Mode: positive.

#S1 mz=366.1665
+++ [> 20 %] at m/z 120.0780.
++ [5–20 %] at m/z 201.0857 [C8H13N2O4+],86.0928,102.0519,249.1229 [C13H17N2O3+],121.0809,103.0520,136.0719 [C3H10N3O3+],84.0387,223.1041,104.0506 [C7H6N+],155.0804 [C7H11N2O2+],70.0582.
+ [≤ 5 %] at m/z 84.0773.
Call: Ion C17H24N3O6+, likely [M+H]+ of C17H23N3O6; structure open. This scan alone may not settle the call. (p = 0.82). It comes off at 2.9 min.
Chance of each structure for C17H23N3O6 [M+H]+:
  Phe-Glu-Ala, CC(NC(=O)C(CCC(=O)O)NC(=O)C(N)Cc1ccccc1)C(=O)O, p=17%
  other, p=83%

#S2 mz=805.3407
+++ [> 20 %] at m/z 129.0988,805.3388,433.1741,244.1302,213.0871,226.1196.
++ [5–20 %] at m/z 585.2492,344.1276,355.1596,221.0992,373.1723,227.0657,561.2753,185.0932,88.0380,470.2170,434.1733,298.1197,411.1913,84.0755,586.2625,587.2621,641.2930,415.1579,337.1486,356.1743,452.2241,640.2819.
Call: Best ion formula, uncertain: C32H53N8O14S+. (p = 0.58). It comes off at 3.0 min.

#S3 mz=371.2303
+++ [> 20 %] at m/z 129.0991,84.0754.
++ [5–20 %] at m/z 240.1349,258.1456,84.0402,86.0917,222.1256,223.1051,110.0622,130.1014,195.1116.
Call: The ion is C17H31N4O5+. This scan alone may not settle the call. It comes off at 3.0 min.

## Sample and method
Source: Homo sapiens
Mass spectrometer: maXis
Clinical group: cystic fibrosis
Material: sputum
Extract: ethyl acetate and methanol
Method: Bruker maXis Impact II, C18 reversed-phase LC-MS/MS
Data set: Longitudinal CF Sputum Samples
Keywords: Cystic Fibrosis
